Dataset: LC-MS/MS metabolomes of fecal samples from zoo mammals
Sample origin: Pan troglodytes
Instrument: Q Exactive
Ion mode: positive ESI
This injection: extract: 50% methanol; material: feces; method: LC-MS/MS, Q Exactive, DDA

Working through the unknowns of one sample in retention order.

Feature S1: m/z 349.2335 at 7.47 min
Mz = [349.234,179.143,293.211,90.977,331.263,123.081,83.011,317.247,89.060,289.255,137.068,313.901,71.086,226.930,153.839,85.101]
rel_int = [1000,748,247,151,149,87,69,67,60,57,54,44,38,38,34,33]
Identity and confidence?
Tentative composition C19H34NaO4+. Another ion of the same compound would help confirm this.
Peak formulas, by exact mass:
  71.086 C5H11+
  83.011 C2H4NaO2+
  85.101 C6H13+
  123.081 C8H11O+
  179.143 C12H19O+
  293.211 C18H29O3+ (loss of CH5NaO)
  349.234 C19H34NaO4+ precursor

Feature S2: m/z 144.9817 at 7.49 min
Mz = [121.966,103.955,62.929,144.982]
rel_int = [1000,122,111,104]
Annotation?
Likely inorganic or metal-containing ion.

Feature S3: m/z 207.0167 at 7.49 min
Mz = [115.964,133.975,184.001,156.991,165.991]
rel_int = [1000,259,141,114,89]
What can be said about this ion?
Likely inorganic or metal-containing ion.

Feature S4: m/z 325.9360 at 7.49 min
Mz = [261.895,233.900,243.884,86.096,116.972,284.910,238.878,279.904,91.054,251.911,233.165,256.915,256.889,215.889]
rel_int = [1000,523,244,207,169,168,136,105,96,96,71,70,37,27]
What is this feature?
Likely inorganic or metal-containing ion.

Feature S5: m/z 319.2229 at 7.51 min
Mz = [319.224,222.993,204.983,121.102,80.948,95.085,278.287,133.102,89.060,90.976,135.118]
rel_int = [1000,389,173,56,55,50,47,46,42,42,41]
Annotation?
Composition C18H32NaO3+; not identified further. Another ion of the same compound would help confirm this.

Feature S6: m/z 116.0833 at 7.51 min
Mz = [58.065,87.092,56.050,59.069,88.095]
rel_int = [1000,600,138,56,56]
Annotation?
Small ions: 58.065 C3H8N+, 56.050 C3H6N+. Formula: undetermined. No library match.

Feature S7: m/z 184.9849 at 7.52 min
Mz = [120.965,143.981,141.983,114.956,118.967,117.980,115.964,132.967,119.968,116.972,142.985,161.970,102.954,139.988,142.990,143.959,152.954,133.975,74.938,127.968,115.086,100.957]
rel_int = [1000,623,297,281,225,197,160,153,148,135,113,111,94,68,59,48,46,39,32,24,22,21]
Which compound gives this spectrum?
Likely inorganic or metal-containing ion.

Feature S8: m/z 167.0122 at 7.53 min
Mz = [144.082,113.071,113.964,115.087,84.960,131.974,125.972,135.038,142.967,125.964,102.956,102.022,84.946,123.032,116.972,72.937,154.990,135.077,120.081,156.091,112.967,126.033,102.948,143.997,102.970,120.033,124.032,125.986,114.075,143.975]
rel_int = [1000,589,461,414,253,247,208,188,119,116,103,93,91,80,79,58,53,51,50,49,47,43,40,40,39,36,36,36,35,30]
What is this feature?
Likely inorganic or metal-containing ion. A better scan would help confirm this.

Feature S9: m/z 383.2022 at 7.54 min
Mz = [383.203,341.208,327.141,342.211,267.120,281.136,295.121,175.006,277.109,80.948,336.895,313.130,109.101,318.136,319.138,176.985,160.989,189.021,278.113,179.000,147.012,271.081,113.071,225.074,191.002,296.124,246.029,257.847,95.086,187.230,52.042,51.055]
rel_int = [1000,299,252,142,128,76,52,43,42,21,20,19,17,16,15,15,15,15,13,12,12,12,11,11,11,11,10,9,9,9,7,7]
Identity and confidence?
Composition C18H32NaO7+; not identified further.

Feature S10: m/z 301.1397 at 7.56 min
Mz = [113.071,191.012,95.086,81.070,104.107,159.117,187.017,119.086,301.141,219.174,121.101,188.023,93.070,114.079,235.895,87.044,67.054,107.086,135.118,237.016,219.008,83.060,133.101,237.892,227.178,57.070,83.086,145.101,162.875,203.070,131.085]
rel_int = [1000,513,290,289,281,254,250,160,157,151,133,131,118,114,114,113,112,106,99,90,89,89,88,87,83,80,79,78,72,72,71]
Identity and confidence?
Tentative composition C16H22NaO4+.

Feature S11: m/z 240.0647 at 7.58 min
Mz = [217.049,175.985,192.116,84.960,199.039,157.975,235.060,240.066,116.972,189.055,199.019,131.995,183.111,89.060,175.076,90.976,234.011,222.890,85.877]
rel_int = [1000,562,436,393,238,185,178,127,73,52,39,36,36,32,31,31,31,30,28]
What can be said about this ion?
Reads as calcium adduct ion (CaC8H14N3O3+). A better scan would help confirm this.

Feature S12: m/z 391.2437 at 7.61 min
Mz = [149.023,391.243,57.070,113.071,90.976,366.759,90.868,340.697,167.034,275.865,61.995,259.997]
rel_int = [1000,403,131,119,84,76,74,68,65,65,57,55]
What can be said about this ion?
Ion C21H36NaO5+, likely [M+Na]+ of C21H36O5; structure open. A better scan would help confirm this.
Possible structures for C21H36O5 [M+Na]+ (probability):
  [(2R,4R)-2-acetyloxy-1-hydroxyheptadec-16-yn-4-yl] acetate, C#CCCCCCCCCCCCC(CC(CO)OC(C)=O)OC(C)=O, p=8%
  1,2r-diacetoxy-4r-hydroxy-n-heptadeca-16-yne, C#CCCCCCCCCCCCC(O)CC(COC(C)=O)OC(C)=O, p=5%
  not listed, p=87%
Peak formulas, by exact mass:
  57.070 C4H9+
  149.023 C8H5O3+
  167.034 C8H7O4+
  391.243 C21H36NaO5+ precursor

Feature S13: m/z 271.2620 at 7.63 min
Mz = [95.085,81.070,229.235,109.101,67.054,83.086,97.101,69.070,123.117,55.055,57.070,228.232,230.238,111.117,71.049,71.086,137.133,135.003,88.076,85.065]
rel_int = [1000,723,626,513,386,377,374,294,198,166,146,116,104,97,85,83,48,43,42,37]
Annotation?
Ion C17H35O2+, likely [M+H]+ of C17H34O2; structure open.
Peak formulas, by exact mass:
  55.055 C4H7+
  57.070 C4H9+
  67.054 C5H7+
  69.070 C5H9+
  71.049 C4H7O+
  71.086 C5H11+
  81.070 C6H9+
  83.086 C6H11+
  95.085 C7H11+
  97.101 C7H13+
  109.101 C8H13+
  111.117 C8H15+
  123.117 C9H15+
  137.133 C10H17+

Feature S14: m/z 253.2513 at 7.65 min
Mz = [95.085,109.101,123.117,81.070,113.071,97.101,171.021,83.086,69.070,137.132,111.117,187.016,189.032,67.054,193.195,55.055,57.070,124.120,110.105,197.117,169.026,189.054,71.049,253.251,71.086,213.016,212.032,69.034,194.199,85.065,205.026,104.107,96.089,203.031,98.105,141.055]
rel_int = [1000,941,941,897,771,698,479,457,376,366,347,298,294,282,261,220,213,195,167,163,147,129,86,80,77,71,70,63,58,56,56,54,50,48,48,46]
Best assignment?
Tentatively the lipid FOH 17:2 (C17H32O, [M+H]+).
Peak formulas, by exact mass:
  55.055 C4H7+
  57.070 C4H9+
  67.054 C5H7+
  69.034 C4H5O+
  69.070 C5H9+
  71.049 C4H7O+
  71.086 C5H11+
  81.070 C6H9+
  83.086 C6H11+
  85.065 C5H9O+
  95.085 C7H11+
  97.101 C7H13+
  109.101 C8H13+
  111.117 C8H15+
  123.117 C9H15+
  137.132 C10H17+
  193.195 C14H25+ (loss of C3H8O)
  253.251 C17H33O+ precursor

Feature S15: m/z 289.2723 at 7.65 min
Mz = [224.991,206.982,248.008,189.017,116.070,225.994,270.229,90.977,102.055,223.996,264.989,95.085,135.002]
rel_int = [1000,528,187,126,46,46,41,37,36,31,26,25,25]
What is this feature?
Composition C17H37O3+; not identified further. Another ion of the same compound would help confirm this. Some main peaks are unassigned, so the spectrum may be mixed.

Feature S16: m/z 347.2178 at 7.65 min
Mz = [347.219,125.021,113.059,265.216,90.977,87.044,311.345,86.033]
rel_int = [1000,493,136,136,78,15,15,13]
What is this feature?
Tentative composition C19H32NaO4+. Another ion of the same compound would help confirm this.
Peak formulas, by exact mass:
  113.059 C6H9O2+
  125.021 C4H6NaO3+
  265.216 C17H29O2+ (loss of C2H3NaO2)
  347.219 C19H32NaO4+ precursor
